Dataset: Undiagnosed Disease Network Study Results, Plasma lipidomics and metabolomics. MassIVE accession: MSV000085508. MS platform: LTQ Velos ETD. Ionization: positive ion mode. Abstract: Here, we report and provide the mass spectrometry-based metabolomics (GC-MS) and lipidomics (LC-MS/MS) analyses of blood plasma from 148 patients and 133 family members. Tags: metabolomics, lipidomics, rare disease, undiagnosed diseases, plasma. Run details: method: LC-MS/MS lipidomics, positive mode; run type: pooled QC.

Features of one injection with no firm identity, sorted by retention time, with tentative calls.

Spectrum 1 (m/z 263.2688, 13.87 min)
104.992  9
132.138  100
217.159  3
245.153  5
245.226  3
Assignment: Best ion formula, uncertain: C14H35N2O2+.
Fragment ions: 132.138: C7H18NO+

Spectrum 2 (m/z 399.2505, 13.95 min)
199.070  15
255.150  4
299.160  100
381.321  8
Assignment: The ion is C18H40O7P+. A better scan would help confirm this.

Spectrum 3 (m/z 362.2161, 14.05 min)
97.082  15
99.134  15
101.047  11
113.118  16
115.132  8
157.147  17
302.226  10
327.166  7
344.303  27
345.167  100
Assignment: The ion is C17H32NO7+. A better scan would help confirm this.

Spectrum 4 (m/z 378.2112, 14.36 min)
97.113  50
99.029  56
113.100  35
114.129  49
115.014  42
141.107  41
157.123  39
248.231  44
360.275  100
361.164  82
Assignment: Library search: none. Formula: undetermined.

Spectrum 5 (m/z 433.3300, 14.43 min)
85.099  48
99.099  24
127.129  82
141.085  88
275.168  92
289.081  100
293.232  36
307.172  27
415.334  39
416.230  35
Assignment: Best ion formula, uncertain: C27H45O4+. A better scan would help confirm this. Some main peaks are unassigned, so the spectrum may be mixed.

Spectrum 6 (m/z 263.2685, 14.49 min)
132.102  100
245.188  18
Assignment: Best ion formula, uncertain: C14H35N2O2+. A better scan would help confirm this.
Fragment ions: 132.102: C6H14NO2+

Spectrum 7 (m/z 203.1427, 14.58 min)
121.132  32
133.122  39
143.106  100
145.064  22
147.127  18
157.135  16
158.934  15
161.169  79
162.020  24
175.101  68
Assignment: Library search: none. Formula: undetermined.

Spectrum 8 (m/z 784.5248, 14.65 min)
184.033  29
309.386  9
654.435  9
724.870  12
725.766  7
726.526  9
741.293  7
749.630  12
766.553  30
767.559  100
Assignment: Best ion formula, uncertain: C46H75NO7P+. A better scan would help confirm this. Some main peaks are unassigned, so the spectrum may be mixed.

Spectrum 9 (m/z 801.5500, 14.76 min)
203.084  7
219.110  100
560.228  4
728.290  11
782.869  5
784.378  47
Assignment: Tentatively Irganox 3114, CC(C)(C)c1cc(Cn2c(=O)n(Cc3cc(C(C)(C)C)c(O)c(C(C)(C)C)c3)c(=O)n(Cc3cc(C(C)(C)C)c(O)c(C(C)(C)C)c3)c2=O)cc(C(C)(C)C)c1O or a related isomer (C48H69N3O6, [M+NH4]+). A better scan would help confirm this.
Structure candidates for C48H69N3O6 [M+NH4]+, most likely first: Irganox 3114, CC(C)(C)c1cc(Cn2c(=O)n(Cc3cc(C(C)(C)C)c(O)c(C(C)(C)C)c3)c(=O)n(Cc3cc(C(C)(C)C)c(O)c(C(C)(C)C)c3)c2=O)cc(C(C)(C)C)c1O 0.31 | none of these 0.69

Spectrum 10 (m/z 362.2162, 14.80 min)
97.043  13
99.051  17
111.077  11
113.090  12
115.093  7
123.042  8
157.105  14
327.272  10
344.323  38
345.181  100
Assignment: The ion is C17H32NO7+. A better scan would help confirm this.

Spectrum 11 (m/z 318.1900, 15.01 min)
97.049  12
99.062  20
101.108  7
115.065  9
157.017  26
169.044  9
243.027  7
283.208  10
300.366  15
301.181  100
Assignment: The ion is C15H28NO6+. A better scan would help confirm this. Some main peaks are unassigned, so the spectrum may be mixed.

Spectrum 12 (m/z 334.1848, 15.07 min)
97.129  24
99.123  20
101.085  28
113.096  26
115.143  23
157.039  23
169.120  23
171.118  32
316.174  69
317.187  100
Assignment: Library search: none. Formula: undetermined. Losses from the precursor: H2O to 316.174. Fragments with one fitting formula: 113.096 C7H13O+.

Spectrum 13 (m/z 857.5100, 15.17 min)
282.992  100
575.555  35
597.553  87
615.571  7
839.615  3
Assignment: The ion is C43H79NaO13P+. Likely class: Glycerophospholipids. A better scan would help confirm this.
Fragment ions: 575.555: C42H71+ | 615.571: C41H75O3+

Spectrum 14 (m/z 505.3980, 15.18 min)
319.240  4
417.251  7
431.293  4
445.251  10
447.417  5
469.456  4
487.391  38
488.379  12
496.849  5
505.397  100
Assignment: Best ion formula, uncertain: C30H53N2O4+.

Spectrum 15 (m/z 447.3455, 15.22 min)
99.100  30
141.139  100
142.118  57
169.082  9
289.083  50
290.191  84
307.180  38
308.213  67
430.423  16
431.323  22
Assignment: Best ion formula, uncertain: C28H47O4+. A better scan would help confirm this. Some main peaks are unassigned, so the spectrum may be mixed.

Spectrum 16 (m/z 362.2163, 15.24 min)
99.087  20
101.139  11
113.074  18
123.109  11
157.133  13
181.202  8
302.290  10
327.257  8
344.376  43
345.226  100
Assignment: The ion is C17H32NO7+. A better scan would help confirm this.

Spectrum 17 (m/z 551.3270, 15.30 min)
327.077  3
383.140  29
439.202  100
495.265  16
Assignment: Tentatively bis(2,4-ditert-butylphenyl) phenyl phosphate, CC(C)(C)c1ccc(OP(=O)(Oc2ccccc2)Oc2ccc(C(C)(C)C)cc2C(C)(C)C)c(C(C)(C)C)c1 (C34H47O4P, [M+H]+). Likely class: Organic phosphoric acids and derivatives.
Structure candidates for C34H47O4P [M+H]+, most likely first: bis(2,4-ditert-butylphenyl) phenyl phosphate, CC(C)(C)c1ccc(OP(=O)(Oc2ccccc2)Oc2ccc(C(C)(C)C)cc2C(C)(C)C)c(C(C)(C)C)c1 0.55 | none of these 0.45
Fragment ions: 383.140: C22H24O4P+ | 439.202: C26H32O4P+ | 495.265: C30H40O4P+

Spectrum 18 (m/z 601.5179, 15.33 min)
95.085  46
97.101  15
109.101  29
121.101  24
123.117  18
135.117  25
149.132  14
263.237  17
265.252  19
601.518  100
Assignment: C39H69O4+; most likely C39H70O5 as [M+H-H2O]+. No structure assigned.
Fragment ions: 95.085: C7H11+ | 97.101: C7H13+ | 109.101: C8H13+ | 121.101: C9H13+ | 123.117: C9H15+ | 135.117: C10H15+ | 149.132: C11H17+ | 263.237: C18H31O+ | 265.252: C18H33O+ | 601.518: C39H69O4+ (precursor)

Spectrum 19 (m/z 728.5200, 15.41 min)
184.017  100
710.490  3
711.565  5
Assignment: Best ion formula, uncertain: C40H75NO8P+. A better scan would help confirm this.

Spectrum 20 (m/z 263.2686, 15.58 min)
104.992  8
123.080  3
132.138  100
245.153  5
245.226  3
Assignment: Best ion formula, uncertain: C14H35N2O2+.
Fragment ions: 132.138: C7H18NO+

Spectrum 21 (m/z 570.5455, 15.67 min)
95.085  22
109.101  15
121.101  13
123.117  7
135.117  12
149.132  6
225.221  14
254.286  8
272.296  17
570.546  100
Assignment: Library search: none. Formula: undetermined. Fragments with one fitting formula: 149.132 C11H17+, 135.117 C10H15+, 123.117 C9H15+, 121.101 C9H13+, 109.101 C8H13+, 95.085 C7H11+.

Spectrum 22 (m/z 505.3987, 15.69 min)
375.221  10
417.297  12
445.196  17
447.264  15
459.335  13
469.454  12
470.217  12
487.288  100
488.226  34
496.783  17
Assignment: Best ion formula, uncertain: C30H53N2O4+. A better scan would help confirm this.

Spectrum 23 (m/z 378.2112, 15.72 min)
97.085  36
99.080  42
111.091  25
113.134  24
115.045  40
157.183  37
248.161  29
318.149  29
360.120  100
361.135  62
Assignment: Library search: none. Formula: undetermined. Fragments with one fitting formula: 99.080 C6H11O+.

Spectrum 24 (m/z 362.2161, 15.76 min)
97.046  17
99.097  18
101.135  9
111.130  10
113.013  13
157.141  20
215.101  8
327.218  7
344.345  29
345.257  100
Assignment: The ion is C17H32NO7+. A better scan would help confirm this.

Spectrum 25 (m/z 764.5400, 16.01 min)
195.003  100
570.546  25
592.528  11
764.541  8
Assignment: Best ion formula, uncertain: C40H79NO10P+. A better scan would help confirm this.

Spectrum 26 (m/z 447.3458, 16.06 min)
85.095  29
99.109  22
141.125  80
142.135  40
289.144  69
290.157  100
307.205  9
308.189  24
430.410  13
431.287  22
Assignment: Best ion formula, uncertain: C28H47O4+. Some main peaks are unassigned, so the spectrum may be mixed.

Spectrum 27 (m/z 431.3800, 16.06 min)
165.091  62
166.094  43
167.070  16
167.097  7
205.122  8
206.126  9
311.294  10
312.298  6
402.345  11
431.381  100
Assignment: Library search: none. Formula: undetermined.

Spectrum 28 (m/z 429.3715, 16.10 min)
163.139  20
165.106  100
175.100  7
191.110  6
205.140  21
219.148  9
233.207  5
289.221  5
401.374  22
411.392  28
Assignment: The ion is C29H49O2+. A better scan would help confirm this. Some main peaks are unassigned, so the spectrum may be mixed.

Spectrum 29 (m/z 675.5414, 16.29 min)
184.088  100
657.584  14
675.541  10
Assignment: Best ion formula, uncertain: C37H76N2O6P+.

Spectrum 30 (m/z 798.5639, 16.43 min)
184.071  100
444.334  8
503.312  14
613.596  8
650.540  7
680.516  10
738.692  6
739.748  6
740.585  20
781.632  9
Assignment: Best ion formula, uncertain: C44H81NO9P+. A better scan would help confirm this.

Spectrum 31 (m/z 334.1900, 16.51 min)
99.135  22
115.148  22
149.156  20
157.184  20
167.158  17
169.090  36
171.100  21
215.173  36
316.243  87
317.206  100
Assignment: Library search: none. Formula: undetermined. Fragments with one fitting formula: 115.148 C8H19+.

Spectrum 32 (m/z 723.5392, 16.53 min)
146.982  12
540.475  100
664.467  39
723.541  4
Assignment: A weak lead: SM 34:2;O2, C39H77N2O6P, [M+Na]+.
Fragment ions: 146.982: C2H5NaO4P+ | 664.467: C36H68NNaO6P+ | 723.541: C39H77N2NaO6P+ (precursor)

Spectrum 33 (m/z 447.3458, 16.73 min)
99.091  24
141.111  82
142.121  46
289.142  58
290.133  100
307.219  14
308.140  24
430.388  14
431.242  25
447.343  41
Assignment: Best ion formula, uncertain: C28H47O4+. A better scan would help confirm this. Some main peaks are unassigned, so the spectrum may be mixed.

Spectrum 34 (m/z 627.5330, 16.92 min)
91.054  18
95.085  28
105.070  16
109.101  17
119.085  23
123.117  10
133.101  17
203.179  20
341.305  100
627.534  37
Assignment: Best ion formula, uncertain: C41H71O4+.
Fragment ions: 91.054: C7H7+ | 95.085: C7H11+ | 105.070: C8H9+ | 109.101: C8H13+ | 119.085: C9H11+ | 123.117: C9H15+ | 133.101: C10H13+ | 203.179: C15H23+ | 341.305: C21H41O3+ | 627.534: C41H71O4+ (precursor)
